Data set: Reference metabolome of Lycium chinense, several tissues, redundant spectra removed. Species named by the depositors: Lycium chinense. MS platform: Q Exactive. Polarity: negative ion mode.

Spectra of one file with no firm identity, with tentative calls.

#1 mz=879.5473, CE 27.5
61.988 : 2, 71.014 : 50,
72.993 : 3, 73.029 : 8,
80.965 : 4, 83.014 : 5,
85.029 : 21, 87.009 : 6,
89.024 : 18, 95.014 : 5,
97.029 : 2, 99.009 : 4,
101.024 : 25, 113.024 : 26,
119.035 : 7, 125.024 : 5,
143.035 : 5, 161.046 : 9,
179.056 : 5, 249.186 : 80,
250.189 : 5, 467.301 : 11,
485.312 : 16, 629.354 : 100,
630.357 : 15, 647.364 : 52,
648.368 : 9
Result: Best ion formula, uncertain: C48H79O14-. Confidence 0.68.
Peaks:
71.014: C3H3O2-
73.029: C3H5O2-
83.014: C4H3O2-
85.029: C4H5O2-
87.009: C3H3O3-
89.024: C3H5O3-
95.014: C5H3O2-
99.009: C4H3O3-
101.024: C4H5O3-
113.024: C5H5O3-
119.035: C4H7O4-
125.024: C6H5O3-
143.035: C6H7O4-
161.046: C6H9O5-
179.056: C6H11O6-
467.301: C26H43O7-
485.312: C26H45O8-
629.354: C32H53O12-

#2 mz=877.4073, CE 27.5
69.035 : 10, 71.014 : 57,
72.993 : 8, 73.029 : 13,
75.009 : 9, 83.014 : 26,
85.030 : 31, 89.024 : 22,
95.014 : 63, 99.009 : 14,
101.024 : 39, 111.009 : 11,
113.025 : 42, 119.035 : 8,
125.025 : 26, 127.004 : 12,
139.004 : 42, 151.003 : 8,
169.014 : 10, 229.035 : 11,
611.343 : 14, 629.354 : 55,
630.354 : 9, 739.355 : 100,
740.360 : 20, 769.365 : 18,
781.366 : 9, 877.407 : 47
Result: Best ion formula, uncertain: C41H65O20-. Confidence 0.89.
Peaks:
69.035: C4H5O-
71.014: C3H3O2-
72.993: C2HO3-
73.029: C3H5O2-
75.009: C2H3O3-
83.014: C4H3O2-
85.030: C4H5O2-
89.024: C3H5O3-
95.014: C5H3O2-
99.009: C4H3O3-
101.024: C4H5O3-
111.009: C5H3O3-
113.025: C5H5O3-
119.035: C4H7O4-
125.025: C6H5O3-
127.004: C5H3O4-
169.014: C7H5O5-
739.355: C37H55O15-
781.366: C39H57O16- (C2H8O4 lost)
877.407: C41H65O20- precursor

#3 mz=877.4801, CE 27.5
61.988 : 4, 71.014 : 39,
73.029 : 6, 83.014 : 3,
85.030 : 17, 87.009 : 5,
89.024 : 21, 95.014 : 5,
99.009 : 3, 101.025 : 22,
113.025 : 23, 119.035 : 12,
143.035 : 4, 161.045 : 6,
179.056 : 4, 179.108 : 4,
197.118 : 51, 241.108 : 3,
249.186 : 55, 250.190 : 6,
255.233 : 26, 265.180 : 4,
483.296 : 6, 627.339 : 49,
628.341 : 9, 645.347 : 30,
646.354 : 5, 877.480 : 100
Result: Best ion formula, uncertain: C43H73O18-. Confidence 0.83.
Peaks:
71.014: C3H3O2-
73.029: C3H5O2-
83.014: C4H3O2-
85.030: C4H5O2-
87.009: C3H3O3-
89.024: C3H5O3-
95.014: C5H3O2-
99.009: C4H3O3-
101.025: C4H5O3-
113.025: C5H5O3-
119.035: C4H7O4-
143.035: C6H7O4-
161.045: C6H9O5-
179.056: C6H11O6-
179.108: C11H15O2-
197.118: C11H17O3-
249.186: C16H25O2-
627.339: C32H51O12-
877.480: C43H73O18- precursor

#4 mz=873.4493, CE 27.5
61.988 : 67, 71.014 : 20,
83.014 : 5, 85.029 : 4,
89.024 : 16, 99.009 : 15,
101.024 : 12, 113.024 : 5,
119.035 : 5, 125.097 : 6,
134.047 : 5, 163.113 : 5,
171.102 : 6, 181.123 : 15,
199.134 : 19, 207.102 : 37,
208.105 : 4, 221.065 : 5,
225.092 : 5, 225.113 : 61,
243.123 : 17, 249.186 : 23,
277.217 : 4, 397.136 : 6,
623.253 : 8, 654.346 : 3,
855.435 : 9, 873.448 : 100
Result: Best ion formula, uncertain: C43H69O18-. Confidence 0.65.
Peaks:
71.014: C3H3O2-
83.014: C4H3O2-
85.029: C4H5O2-
89.024: C3H5O3-
99.009: C4H3O3-
101.024: C4H5O3-
113.024: C5H5O3-
119.035: C4H7O4-
125.097: C8H13O-
163.113: C11H15O-
181.123: C11H17O2-
199.134: C11H19O3-
207.102: C12H15O3-
225.092: C15H13O2-
225.113: C12H17O4-
277.217: C18H29O2-
397.136: C15H25O12-
873.448: C43H69O18- precursor

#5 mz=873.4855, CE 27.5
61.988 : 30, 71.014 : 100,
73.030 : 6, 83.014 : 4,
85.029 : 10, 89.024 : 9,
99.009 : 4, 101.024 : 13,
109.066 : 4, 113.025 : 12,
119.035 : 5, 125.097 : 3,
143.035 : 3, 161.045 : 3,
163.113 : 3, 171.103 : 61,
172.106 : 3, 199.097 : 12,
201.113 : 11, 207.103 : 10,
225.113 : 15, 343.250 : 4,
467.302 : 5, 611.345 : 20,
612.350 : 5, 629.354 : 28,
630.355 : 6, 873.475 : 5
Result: Best ion formula, uncertain: C44H73O17-. Confidence 0.87.
Peaks:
71.014: C3H3O2-
73.030: C3H5O2-
85.029: C4H5O2-
89.024: C3H5O3-
101.024: C4H5O3-
109.066: C7H9O-
113.025: C5H5O3-
119.035: C4H7O4-
171.103: C9H15O3-
199.097: C10H15O4-
201.113: C10H17O4-
207.103: C12H15O3-
225.113: C12H17O4-
467.302: C26H43O7-
611.345: C32H51O11-
629.354: C32H53O12-

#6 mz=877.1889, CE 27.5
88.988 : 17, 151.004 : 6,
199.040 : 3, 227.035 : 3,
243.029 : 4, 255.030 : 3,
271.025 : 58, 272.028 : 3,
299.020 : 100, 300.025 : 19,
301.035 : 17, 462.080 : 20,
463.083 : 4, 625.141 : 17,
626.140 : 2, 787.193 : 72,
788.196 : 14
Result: Best ion formula, uncertain: C35H41O26-.

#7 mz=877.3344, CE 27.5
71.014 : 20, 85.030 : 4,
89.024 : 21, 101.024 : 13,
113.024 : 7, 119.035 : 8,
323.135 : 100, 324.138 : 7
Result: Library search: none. Formula: undetermined. Fragments with one fitting formula: 113.024 C5H5O3-, 101.024 C4H5O3-, 89.024 C3H5O3-, 71.014 C3H3O2-.

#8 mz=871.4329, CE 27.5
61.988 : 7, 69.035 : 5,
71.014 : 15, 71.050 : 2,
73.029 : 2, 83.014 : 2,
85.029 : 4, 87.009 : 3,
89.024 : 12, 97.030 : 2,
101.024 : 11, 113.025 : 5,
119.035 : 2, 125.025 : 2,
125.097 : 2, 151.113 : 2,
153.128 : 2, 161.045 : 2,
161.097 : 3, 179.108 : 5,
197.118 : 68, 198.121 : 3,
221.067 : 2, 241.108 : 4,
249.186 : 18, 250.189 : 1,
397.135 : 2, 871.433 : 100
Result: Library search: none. Formula: undetermined. Fragments with one fitting formula: 113.025 C5H5O3-, 101.024 C4H5O3-, 89.024 C3H5O3-, 85.029 C4H5O2-, 71.014 C3H3O2-, 69.035 C4H5O-.

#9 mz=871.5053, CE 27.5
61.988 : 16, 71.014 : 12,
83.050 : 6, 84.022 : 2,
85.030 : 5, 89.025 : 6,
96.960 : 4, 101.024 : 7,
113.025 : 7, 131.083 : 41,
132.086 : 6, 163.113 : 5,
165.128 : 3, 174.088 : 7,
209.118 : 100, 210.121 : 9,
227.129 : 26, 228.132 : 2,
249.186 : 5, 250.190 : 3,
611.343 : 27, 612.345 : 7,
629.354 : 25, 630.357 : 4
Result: Best ion formula, uncertain: C45H75O16-. Confidence 0.59.
Peaks:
71.014: C3H3O2-
83.050: C5H7O-
85.030: C4H5O2-
89.025: C3H5O3-
101.024: C4H5O3-
113.025: C5H5O3-
163.113: C11H15O-
209.118: C12H17O3-
227.129: C12H19O4-
629.354: C32H53O12-

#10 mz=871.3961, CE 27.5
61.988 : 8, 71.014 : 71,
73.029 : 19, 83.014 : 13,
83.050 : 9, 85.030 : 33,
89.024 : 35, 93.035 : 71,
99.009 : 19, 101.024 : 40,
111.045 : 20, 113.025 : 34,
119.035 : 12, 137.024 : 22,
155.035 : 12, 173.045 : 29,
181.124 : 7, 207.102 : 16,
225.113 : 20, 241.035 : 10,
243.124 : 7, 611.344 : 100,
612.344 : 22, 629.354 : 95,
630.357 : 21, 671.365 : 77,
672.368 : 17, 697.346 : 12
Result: Best ion formula, uncertain: C42H63O19-. Confidence 0.86.
Peaks:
71.014: C3H3O2-
73.029: C3H5O2-
83.014: C4H3O2-
83.050: C5H7O-
85.030: C4H5O2-
89.024: C3H5O3-
93.035: C6H5O-
99.009: C4H3O3-
101.024: C4H5O3-
111.045: C6H7O2-
113.025: C5H5O3-
119.035: C4H7O4-
137.024: C7H5O3-
155.035: C7H7O4-
173.045: C7H9O5-
181.124: C11H17O2-
207.102: C12H15O3-
241.035: C10H9O7-
611.344: C32H51O11-
629.354: C32H53O12-
671.365: C34H55O13-
697.346: C35H53O14-

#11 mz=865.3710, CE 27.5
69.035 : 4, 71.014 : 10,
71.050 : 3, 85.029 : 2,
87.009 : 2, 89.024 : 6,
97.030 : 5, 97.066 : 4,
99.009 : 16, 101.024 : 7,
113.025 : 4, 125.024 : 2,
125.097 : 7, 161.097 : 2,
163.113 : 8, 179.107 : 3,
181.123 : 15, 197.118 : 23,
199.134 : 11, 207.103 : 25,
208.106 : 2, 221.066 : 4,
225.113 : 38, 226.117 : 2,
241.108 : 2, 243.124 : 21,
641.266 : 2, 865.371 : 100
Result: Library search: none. Formula: undetermined. Fragments with one fitting formula: 113.025 C5H5O3-, 101.024 C4H5O3-, 99.009 C4H3O3-, 97.066 C6H9O-, 97.030 C5H5O2-, 89.024 C3H5O3-, 85.029 C4H5O2-, 71.050 C4H7O-, 71.014 C3H3O2-, 69.035 C4H5O-.

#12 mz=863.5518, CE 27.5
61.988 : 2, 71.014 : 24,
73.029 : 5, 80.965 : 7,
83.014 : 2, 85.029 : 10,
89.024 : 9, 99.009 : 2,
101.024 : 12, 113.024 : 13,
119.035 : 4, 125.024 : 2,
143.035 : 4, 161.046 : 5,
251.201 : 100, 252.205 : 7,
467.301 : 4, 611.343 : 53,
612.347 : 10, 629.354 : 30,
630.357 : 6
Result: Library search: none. Formula: undetermined. Fragments with one fitting formula: 113.024 C5H5O3-, 101.024 C4H5O3-, 89.024 C3H5O3-, 85.029 C4H5O2-, 73.029 C3H5O2-, 71.014 C3H3O2-.

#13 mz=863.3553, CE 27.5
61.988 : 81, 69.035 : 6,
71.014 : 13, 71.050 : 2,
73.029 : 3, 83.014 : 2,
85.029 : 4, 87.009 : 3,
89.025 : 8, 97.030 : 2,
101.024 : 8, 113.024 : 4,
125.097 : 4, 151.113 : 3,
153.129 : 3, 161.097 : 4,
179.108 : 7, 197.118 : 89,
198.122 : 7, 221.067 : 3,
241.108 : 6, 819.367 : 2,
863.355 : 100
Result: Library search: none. Formula: undetermined. Fragments with one fitting formula: 101.024 C4H5O3-, 89.025 C3H5O3-, 71.014 C3H3O2-, 69.035 C4H5O-.

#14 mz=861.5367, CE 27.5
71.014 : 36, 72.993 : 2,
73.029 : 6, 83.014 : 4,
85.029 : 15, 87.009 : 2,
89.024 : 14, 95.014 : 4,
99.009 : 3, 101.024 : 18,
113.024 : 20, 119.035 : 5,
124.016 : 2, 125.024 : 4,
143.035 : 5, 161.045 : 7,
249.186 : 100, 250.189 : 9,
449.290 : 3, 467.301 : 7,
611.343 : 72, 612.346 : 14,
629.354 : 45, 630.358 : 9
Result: Best ion formula, uncertain: C48H77O13-.

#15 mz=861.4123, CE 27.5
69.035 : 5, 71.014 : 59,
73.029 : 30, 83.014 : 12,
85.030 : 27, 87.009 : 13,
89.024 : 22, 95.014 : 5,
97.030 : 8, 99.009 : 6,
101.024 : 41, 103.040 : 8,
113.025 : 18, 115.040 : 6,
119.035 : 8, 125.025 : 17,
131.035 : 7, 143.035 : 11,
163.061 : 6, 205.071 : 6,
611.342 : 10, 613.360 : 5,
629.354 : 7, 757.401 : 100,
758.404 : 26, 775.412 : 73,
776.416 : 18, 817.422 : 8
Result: Ion formula C41H65O19-; adduct and structure open. Confidence 1.00.
Peaks:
69.035: C4H5O-
71.014: C3H3O2-
73.029: C3H5O2-
83.014: C4H3O2-
85.030: C4H5O2-
87.009: C3H3O3-
89.024: C3H5O3-
95.014: C5H3O2-
97.030: C5H5O2-
99.009: C4H3O3-
101.024: C4H5O3-
103.040: C4H7O3-
113.025: C5H5O3-
115.040: C5H7O3-
119.035: C4H7O4-
125.025: C6H5O3-
131.035: C5H7O4-
143.035: C6H7O4-
163.061: C6H11O5-
205.071: C8H13O6-
613.360: C32H53O11-
629.354: C32H53O12-
775.412: C38H63O16- (C3H2O3 lost)

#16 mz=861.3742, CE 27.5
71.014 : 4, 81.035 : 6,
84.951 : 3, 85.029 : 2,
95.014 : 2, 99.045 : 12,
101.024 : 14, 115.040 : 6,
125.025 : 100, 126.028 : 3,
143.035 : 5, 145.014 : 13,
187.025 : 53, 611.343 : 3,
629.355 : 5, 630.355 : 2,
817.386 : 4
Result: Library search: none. Formula: undetermined. Fragments with one fitting formula: 125.025 C6H5O3-, 115.040 C5H7O3-, 101.024 C4H5O3-, 99.045 C5H7O2-, 81.035 C5H5O-.

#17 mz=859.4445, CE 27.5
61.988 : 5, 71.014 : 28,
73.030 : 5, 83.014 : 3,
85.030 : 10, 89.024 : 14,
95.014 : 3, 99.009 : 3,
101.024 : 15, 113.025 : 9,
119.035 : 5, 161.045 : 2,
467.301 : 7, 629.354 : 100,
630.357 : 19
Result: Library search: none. Formula: undetermined. Fragments with one fitting formula: 113.025 C5H5O3-, 101.024 C4H5O3-, 89.024 C3H5O3-, 85.030 C4H5O2-, 71.014 C3H3O2-.

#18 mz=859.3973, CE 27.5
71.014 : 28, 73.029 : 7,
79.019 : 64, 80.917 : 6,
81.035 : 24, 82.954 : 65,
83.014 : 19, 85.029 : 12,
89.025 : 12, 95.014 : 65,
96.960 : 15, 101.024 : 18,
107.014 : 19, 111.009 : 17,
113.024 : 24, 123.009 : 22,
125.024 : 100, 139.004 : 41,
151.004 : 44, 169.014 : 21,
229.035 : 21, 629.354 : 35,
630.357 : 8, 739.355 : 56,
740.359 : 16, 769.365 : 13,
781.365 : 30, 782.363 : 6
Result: Best ion formula, uncertain: C41H63O19-. Confidence 0.83.
Peaks:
71.014: C3H3O2-
73.029: C3H5O2-
79.019: C5H3O-
81.035: C5H5O-
83.014: C4H3O2-
85.029: C4H5O2-
89.025: C3H5O3-
95.014: C5H3O2-
101.024: C4H5O3-
111.009: C5H3O3-
113.024: C5H5O3-
125.024: C6H5O3-
169.014: C7H5O5-
629.354: C32H53O12-
739.355: C37H55O15-
769.365: C38H57O16- (C3H6O3 lost)

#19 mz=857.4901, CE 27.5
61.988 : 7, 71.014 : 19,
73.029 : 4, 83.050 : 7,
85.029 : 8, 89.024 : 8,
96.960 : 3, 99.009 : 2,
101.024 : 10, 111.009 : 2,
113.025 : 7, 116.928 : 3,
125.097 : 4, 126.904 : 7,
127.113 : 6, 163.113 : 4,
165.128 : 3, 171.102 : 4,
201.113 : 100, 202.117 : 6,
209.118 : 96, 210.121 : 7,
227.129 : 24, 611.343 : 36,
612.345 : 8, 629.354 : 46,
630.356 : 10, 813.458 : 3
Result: Best ion formula, uncertain: C44H73O16-. Confidence 0.70.
Peaks:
71.014: C3H3O2-
83.050: C5H7O-
85.029: C4H5O2-
89.024: C3H5O3-
101.024: C4H5O3-
113.025: C5H5O3-
127.113: C8H15O-
171.102: C9H15O3-
201.113: C10H17O4-
209.118: C12H17O3-
